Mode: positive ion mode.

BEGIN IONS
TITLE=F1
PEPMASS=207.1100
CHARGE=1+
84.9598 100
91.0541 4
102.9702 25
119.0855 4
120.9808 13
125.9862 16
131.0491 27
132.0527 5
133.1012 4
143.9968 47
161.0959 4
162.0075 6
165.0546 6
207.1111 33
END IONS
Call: Ion formula C9H16N2NaO2+; adduct and structure open. Another ion of the same compound would help confirm this. Much of the strong signal is not assigned to this ion. It comes off at 255 s.

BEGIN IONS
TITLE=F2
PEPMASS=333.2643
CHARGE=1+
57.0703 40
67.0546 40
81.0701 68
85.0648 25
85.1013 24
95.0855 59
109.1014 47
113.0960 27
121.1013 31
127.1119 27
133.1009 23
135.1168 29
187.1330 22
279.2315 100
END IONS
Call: C18H37O5+; most likely C18H36O5 as [M+H]+. No structure assigned. Likely class: Fatty Acyls. It comes off at 265 s.
Candidates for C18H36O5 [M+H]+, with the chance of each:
9,11,12-trihydroxyoctadecanoic acid, CCCCCCC(O)C(O)CC(O)CCCCCCCC(=O)O: 0.09
10,11,12-trihydroxyoctadecanoic acid, CCCCCCC(O)C(O)C(O)CCCCCCCCC(=O)O: 0.06
9,10,12-trihydroxyoctadecanoic acid, CCCCCCC(O)CC(O)C(O)CCCCCCCC(=O)O: 0.05
none of these: 0.80
Fragment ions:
57.0703 = C4H9+
67.0546 = C5H7+
81.0701 = C6H9+
85.0648 = C5H9O+
85.1013 = C6H13+
95.0855 = C7H11+
109.1014 = C8H13+
113.0960 = C7H13O+
121.1013 = C9H13+
127.1119 = C8H15O+
133.1009 = C10H13+
135.1168 = C10H15+
187.1330 = C10H19O3+
279.2315 = C18H31O2+ loss of 3 H2O

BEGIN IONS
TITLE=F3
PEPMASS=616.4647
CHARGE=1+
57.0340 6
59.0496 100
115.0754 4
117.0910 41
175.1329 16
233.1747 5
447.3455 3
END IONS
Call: [M+NH4]+ of C30H62O11, probably PPG (10), CC(O)COC(C)COC(C)COC(C)COC(C)COC(C)COC(C)COC(C)COC(C)COC(C)CO. Likely class: Organooxygen compounds. It comes off at 267 s.
Candidates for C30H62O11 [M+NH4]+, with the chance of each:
PPG (10), CC(O)COC(C)COC(C)COC(C)COC(C)COC(C)COC(C)COC(C)COC(C)COC(C)CO: 0.81
CC(O)COC(C)COC(C)COC(C)COC(C)COCC(C)OCC(C)OCC(C)OCC(C)OCC(C)O: 0.06
none of these: 0.13
Fragment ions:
57.0340 = C3H5O+
59.0496 = C3H7O+
115.0754 = C6H11O2+
117.0910 = C6H13O2+
175.1329 = C9H19O3+
233.1747 = C12H25O4+

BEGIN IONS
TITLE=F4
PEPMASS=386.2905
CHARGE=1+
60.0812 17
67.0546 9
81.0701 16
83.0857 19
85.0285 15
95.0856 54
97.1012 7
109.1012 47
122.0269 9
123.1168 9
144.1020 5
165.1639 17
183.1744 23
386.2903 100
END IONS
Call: C21H40NO5+; most likely C21H39NO5 as [M+H]+. No structure assigned. It comes off at 270 s.
Fragment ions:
60.0812 = C3H10N+
67.0546 = C5H7+
81.0701 = C6H9+
83.0857 = C6H11+
85.0285 = C4H5O2+
95.0856 = C7H11+
97.1012 = C7H13+
109.1012 = C8H13+
123.1168 = C9H15+
144.1020 = C7H14NO2+
165.1639 = C12H21+
183.1744 = C12H23O+
386.2903 = C21H40NO5+ (precursor)

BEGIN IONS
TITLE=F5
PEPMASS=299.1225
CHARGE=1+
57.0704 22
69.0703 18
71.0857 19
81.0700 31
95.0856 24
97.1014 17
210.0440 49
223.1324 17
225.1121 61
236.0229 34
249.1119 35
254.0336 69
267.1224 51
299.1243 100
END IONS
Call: Fragments with one fitting formula: 97.1014 C7H13+, 95.0856 C7H11+, 81.0700 C6H9+, 71.0857 C5H11+, 69.0703 C5H9+, 57.0704 C4H9+. It comes off at 268 s.

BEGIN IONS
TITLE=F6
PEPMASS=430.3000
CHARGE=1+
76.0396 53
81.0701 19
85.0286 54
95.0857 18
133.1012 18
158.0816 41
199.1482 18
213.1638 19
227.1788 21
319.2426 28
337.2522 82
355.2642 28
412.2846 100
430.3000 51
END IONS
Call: Fragments with one fitting formula: 158.0816 C7H12NO3+, 133.1012 C10H13+, 95.0857 C7H11+, 85.0286 C4H5O2+, 81.0701 C6H9+, 76.0396 C2H6NO2+. It comes off at 257 s.

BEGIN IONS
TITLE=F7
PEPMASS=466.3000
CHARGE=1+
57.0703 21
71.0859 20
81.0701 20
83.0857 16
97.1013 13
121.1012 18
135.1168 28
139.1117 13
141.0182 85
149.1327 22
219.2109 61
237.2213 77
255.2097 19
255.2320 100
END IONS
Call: C22H44NO9+; most likely C22H40O9 as [M+NH4]+. No structure assigned. It comes off at 270 s.
Fragment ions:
57.0703 = C4H9+
71.0859 = C5H11+
81.0701 = C6H9+
83.0857 = C6H11+
97.1013 = C7H13+
121.1012 = C9H13+
135.1168 = C10H15+
139.1117 = C9H15O+
141.0182 = C6H5O4+
149.1327 = C11H17+
219.2109 = C16H27+
237.2213 = C16H29O+
255.2097 = C19H27+
255.2320 = C16H31O2+

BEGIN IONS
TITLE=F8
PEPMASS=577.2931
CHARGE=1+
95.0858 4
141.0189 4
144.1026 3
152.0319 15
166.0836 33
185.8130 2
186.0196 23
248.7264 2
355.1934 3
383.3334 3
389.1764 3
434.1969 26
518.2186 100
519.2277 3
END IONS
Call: Ion formula probably C28H46N2NaO7S+. It comes off at 262 s.
Fragment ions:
95.0858 = C7H11+
141.0189 = C6H5O4+
152.0319 = C5H7NNaO3+
166.0836 = C7H13NNaO2+
434.1969 = C21H33NNaO5S+
518.2186 = C25H37NNaO7S+ loss of C3H9N

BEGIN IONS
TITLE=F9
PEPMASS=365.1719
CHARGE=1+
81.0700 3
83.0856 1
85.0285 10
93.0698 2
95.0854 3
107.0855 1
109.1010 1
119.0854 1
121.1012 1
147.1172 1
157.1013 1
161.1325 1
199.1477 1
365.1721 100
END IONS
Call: Candidate ion formulas, none certain: C16H30O7P+ (89% of fragment height); C18H25N2O6+ (96% of fragment height); C21H26NaO4+ (92% of fragment height). Top candidate: [M+H]+ of C16H29O7P. Under C16H30O7P+: main product ions: 199.1477 C15H19+, 161.1325 C12H17+, 157.1013 C12H13+, 147.1172 C11H15+, 121.1012 C9H13+, 119.0854 C9H11+, 109.1010 C8H13+, 107.0855 C8H11+, 95.0854 C7H11+, 93.0698 C7H9+, 85.0285 C4H5O2+, 83.0856 C6H11+, 81.0700 C6H9+. It comes off at 269 s.

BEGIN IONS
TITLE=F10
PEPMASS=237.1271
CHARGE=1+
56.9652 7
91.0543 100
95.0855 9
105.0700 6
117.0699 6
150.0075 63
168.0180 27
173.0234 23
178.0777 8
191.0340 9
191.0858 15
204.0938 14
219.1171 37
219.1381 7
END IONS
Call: C17H17O+; most likely C17H16O as [M+H]+. No structure assigned. It comes off at 270 s.
Candidates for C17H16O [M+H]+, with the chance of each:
OCC1CC2c3ccccc3C1c1ccccc12: 0.11
OCC12CCC(c3ccccc31)c1ccccc12: 0.10
none of these: 0.79
Fragment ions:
91.0543 = C7H7+
95.0855 = C7H11+
105.0700 = C8H9+
117.0699 = C9H9+
191.0858 = C15H11+ loss of C2H6O
204.0938 = C16H12+•
219.1171 = C17H15+ loss of H2O

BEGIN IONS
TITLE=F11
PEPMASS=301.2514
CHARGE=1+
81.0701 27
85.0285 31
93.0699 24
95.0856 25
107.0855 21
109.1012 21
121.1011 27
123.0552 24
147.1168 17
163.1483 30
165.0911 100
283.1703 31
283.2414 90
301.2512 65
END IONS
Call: Ion formula probably C21H33O+. It comes off at 259 s.
Fragment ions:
81.0701 = C6H9+
93.0699 = C7H9+
95.0856 = C7H11+
107.0855 = C8H11+
109.1012 = C8H13+
121.1011 = C9H13+
147.1168 = C11H15+
163.1483 = C12H19+
283.2414 = C21H31+ loss of H2O
301.2512 = C21H33O+ (precursor)

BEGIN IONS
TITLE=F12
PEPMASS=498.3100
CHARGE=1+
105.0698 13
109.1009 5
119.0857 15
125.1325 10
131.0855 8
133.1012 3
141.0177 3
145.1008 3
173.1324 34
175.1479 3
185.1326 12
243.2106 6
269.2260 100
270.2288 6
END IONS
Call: Fragments with one fitting formula: 173.1324 C13H17+, 131.0855 C10H11+, 125.1325 C9H17+, 119.0857 C9H11+, 109.1009 C8H13+, 105.0698 C8H9+. It comes off at 267 s.

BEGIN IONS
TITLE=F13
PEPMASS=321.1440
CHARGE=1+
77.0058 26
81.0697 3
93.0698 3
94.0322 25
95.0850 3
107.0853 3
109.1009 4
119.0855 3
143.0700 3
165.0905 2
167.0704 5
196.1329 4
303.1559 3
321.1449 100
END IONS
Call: Ion formula probably C16H21N2O5+. The call may need more than this one scan. It comes off at 253 s.

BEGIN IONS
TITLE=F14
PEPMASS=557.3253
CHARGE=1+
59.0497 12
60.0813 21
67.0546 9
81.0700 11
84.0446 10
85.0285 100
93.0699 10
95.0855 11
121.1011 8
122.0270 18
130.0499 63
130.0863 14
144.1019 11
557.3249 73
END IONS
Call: Fragments with one fitting formula: 130.0499 C5H8NO3+, 121.1011 C9H13+, 95.0855 C7H11+, 93.0699 C7H9+, 85.0285 C4H5O2+, 84.0446 C4H6NO+, 81.0700 C6H9+, 67.0546 C5H7+, 60.0813 C3H10N+, 59.0497 C3H7O+. Candidate ion formulas, none certain: C28H49N2O7S+ (96% of fragment height). It comes off at 258 s.

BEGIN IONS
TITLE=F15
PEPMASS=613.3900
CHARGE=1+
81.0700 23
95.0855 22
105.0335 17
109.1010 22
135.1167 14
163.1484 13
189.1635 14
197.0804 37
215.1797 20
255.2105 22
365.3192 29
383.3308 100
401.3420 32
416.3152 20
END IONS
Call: Fragments with one fitting formula: 163.1484 C12H19+, 135.1167 C10H15+, 109.1010 C8H13+, 95.0855 C7H11+, 81.0700 C6H9+. It comes off at 254 s.

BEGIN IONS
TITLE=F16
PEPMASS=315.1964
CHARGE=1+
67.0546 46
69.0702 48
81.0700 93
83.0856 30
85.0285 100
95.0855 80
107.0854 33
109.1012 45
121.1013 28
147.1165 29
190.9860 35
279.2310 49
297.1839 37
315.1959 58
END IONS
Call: Ion formula probably C20H27O3+. This scan alone may not settle the call. It comes off at 255 s.
Fragment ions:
67.0546 = C5H7+
69.0702 = C5H9+
81.0700 = C6H9+
83.0856 = C6H11+
85.0285 = C4H5O2+
95.0855 = C7H11+
107.0854 = C8H11+
109.1012 = C8H13+
121.1013 = C9H13+
147.1165 = C11H15+
297.1839 = C20H25O2+ loss of H2O
315.1959 = C20H27O3+ (precursor)

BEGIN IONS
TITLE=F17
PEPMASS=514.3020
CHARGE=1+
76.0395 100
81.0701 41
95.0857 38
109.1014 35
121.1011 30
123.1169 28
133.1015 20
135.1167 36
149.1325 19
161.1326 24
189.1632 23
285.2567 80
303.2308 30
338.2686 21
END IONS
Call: Ion formula probably C26H44NO9+. Another ion of the same compound would help confirm this. It comes off at 260 s.
Fragment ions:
76.0395 = C2H6NO2+
81.0701 = C6H9+
95.0857 = C7H11+
109.1014 = C8H13+
121.1011 = C9H13+
123.1169 = C9H15+
133.1015 = C10H13+
135.1167 = C10H15+
149.1325 = C11H17+
161.1326 = C12H17+
189.1632 = C14H21+
285.2567 = C21H33+
303.2308 = C20H31O2+
338.2686 = C20H36NO3+

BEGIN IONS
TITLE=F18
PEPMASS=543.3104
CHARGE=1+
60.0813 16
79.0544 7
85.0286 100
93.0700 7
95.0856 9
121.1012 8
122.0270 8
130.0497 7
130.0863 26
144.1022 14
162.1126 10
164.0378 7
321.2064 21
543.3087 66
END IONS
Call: Candidate ion formulas, none certain: C27H47N2O7S+ (100% of fragment height). Under C27H47N2O7S+: assigned ions: 321.2064 C19H29O4+, 164.0378 C5H10NO3S+, 162.1126 C7H16NO3+, 144.1022 C7H14NO2+, 130.0863 C6H12NO2+, 130.0497 C5H8NO3+, 122.0270 C3H8NO2S+, 121.1012 C9H13+, 95.0856 C7H11+, 93.0700 C7H9+, 85.0286 C4H5O2+, 79.0544 C6H7+, 60.0813 C3H10N+. It comes off at 262 s.

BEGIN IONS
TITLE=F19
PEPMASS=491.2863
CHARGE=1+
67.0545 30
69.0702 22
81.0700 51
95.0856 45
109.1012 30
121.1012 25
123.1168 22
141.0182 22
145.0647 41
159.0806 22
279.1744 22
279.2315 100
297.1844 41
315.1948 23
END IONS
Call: C24H43O10+; most likely C24H42O10 as [M+H]+. No structure assigned. Likely class: Fatty Acyls. It comes off at 256 s.
Candidates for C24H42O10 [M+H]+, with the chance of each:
9-Hydroxy-10-O-glucuronoside-12Z-octadecenoate, CCCCCC=CCC(OC1OC(C(=O)O)C(O)C(O)C1O)C(O)CCCCCCCC(=O)O: 0.10
12-Hydroxy-13-O-glucuronoside-octadec-9Z-enoate, CCCCCC(O)C(CC=CCCCCCCCC(=O)O)OC1OC(C(=O)O)C(O)C(O)C1O: 0.08
12-O-Glucuronoside-13-hydroxyoctadec-9Z-enoate, CCCCCC(OC1OC(C(=O)O)C(O)C(O)C1O)C(O)CC=CCCCCCCCC(=O)O: 0.08
none of these: 0.74
Fragment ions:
67.0545 = C5H7+
69.0702 = C5H9+
81.0700 = C6H9+
95.0856 = C7H11+
109.1012 = C8H13+
121.1012 = C9H13+
123.1168 = C9H15+
141.0182 = C6H5O4+
145.0647 = C10H9O+
159.0806 = C11H11O+
279.2315 = C18H31O2+

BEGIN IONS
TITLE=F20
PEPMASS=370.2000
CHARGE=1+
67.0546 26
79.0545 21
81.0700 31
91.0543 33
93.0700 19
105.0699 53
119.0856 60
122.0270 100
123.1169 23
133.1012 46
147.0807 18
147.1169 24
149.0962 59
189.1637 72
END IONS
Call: Fragments with one fitting formula: 149.0962 C10H13O+, 147.1169 C11H15+, 133.1012 C10H13+, 123.1169 C9H15+, 119.0856 C9H11+, 105.0699 C8H9+, 93.0700 C7H9+, 91.0543 C7H7+, 81.0700 C6H9+, 79.0545 C6H7+, 67.0546 C5H7+. It comes off at 256 s.

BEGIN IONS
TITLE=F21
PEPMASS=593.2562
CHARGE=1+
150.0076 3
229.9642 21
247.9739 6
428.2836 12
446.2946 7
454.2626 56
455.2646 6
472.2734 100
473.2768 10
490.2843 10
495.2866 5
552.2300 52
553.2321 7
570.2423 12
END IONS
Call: Candidate ion formulas, none certain: C30H42KN4O4S+ (91% of fragment height). Top candidate: [M+K]+ of C30H42N4O4S. Under C30H42KN4O4S+: assigned ions: 552.2300 C28H39KN3O4S+, 495.2866 C30H40KN4+, 490.2843 C28H41KN3O2+, 472.2734 C28H39KN3O+, 454.2626 C28H37KN3+, 446.2946 C27H41KN3+, 229.9642 C4H5KN3O4S+. It comes off at 255 s.

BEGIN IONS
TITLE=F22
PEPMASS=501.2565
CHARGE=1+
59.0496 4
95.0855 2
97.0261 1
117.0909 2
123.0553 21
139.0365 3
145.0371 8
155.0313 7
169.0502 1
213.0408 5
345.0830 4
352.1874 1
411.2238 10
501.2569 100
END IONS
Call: Fragments with one fitting formula: 95.0855 C7H11+, 59.0496 C3H7O+. It comes off at 261 s.

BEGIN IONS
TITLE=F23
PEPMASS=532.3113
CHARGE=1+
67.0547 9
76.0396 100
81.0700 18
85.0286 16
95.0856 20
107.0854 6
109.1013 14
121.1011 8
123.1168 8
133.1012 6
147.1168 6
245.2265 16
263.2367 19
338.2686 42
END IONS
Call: Ion formula probably C26H46NO10+. Another ion of the same compound would help confirm this. It comes off at 258 s.
Fragment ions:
67.0547 = C5H7+
76.0396 = C2H6NO2+
81.0700 = C6H9+
85.0286 = C4H5O2+
95.0856 = C7H11+
107.0854 = C8H11+
109.1013 = C8H13+
121.1011 = C9H13+
123.1168 = C9H15+
133.1012 = C10H13+
147.1168 = C11H15+
245.2265 = C18H29+
263.2367 = C18H31O+
338.2686 = C20H36NO3+

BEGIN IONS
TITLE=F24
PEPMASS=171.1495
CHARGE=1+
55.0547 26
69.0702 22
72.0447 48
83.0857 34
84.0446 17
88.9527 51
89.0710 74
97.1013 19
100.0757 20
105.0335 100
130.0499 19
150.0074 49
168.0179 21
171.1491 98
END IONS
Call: C9H19N2O+; most likely C9H18N2O as [M+H]+. No structure assigned. This scan alone may not settle the call. It comes off at 259 s.
Fragment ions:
55.0547 = C4H7+
69.0702 = C5H9+
72.0447 = C3H6NO+ loss of C6H13N
83.0857 = C6H11+ loss of C3H8N2O
84.0446 = C4H6NO+ loss of C5H13N
89.0710 = C3H9N2O+ loss of C6H10
97.1013 = C7H13+ loss of C2H6N2O
100.0757 = C5H10NO+ loss of C4H9N
171.1491 = C9H19N2O+ (precursor)

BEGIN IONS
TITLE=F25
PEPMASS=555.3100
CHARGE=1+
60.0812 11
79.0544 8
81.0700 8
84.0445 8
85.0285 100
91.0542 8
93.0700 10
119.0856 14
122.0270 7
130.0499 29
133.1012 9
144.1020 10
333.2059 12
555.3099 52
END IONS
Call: Fragments with one fitting formula: 133.1012 C10H13+, 130.0499 C5H8NO3+, 119.0856 C9H11+, 93.0700 C7H9+, 91.0542 C7H7+, 85.0285 C4H5O2+, 84.0445 C4H6NO+, 81.0700 C6H9+, 79.0544 C6H7+, 60.0812 C3H10N+. Candidate ion formulas, none certain: C28H47N2O7S+ (100% of fragment height). It comes off at 254 s.

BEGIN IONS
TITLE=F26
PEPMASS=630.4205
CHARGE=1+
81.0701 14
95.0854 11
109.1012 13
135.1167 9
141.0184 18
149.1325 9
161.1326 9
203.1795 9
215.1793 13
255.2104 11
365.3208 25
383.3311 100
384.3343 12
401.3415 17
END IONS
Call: C33H60NO10+; most likely C33H56O10 as [M+NH4]+. No structure assigned. It comes off at 260 s.

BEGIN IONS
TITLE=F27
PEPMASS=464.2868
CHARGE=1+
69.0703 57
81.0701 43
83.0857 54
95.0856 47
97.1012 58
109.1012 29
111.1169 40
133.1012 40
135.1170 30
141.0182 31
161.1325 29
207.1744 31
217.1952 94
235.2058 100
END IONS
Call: Ion formula probably C22H42NO9+. It comes off at 256 s.
Fragment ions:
69.0703 = C5H9+
81.0701 = C6H9+
83.0857 = C6H11+
95.0856 = C7H11+
97.1012 = C7H13+
109.1012 = C8H13+
111.1169 = C8H15+
133.1012 = C10H13+
135.1170 = C10H15+
141.0182 = C6H5O4+
161.1325 = C12H17+
207.1744 = C14H23O+
217.1952 = C16H25+
235.2058 = C16H27O+

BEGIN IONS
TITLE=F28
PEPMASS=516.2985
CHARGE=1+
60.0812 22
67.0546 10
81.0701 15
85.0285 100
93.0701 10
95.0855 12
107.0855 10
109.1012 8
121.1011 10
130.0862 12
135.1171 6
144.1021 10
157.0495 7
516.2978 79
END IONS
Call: Candidate ion formulas, none certain: C26H46NO7S+ (100% of fragment height). Top candidate: [M+H]+ of C26H45NO7S. Under C26H46NO7S+: main product ions: 157.0495 C7H9O4+, 144.1021 C7H14NO2+, 135.1171 C10H15+, 130.0862 C6H12NO2+, 121.1011 C9H13+, 109.1012 C8H13+, 107.0855 C8H11+, 95.0855 C7H11+, 93.0701 C7H9+, 85.0285 C4H5O2+, 81.0701 C6H9+, 67.0546 C5H7+, 60.0812 C3H10N+. It comes off at 263 s.

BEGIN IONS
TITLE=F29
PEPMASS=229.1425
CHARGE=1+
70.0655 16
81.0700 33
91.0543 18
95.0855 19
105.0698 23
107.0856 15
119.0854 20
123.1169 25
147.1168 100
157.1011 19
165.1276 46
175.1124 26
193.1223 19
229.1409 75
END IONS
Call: Losses from the precursor: 2 H2O to 193.1223, CH2O2 + H2O to 165.1276. Fragments with one fitting formula: 165.1276 C11H17O+, 123.1169 C9H15+, 107.0856 C8H11+, 95.0855 C7H11+, 81.0700 C6H9+, 70.0655 C4H8N+. It comes off at 268 s.

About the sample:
Organism or sample type: Homo sapiens
MS platform: Q Exactive
Preparation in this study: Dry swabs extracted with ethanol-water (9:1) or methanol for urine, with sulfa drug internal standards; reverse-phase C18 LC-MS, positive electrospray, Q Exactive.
Extract: methanol
Material: urine
Clinical group: healthy
Method: C18 positive ESI, Q Exactive
Project: Amerindians UrbanizationGradient
Accession: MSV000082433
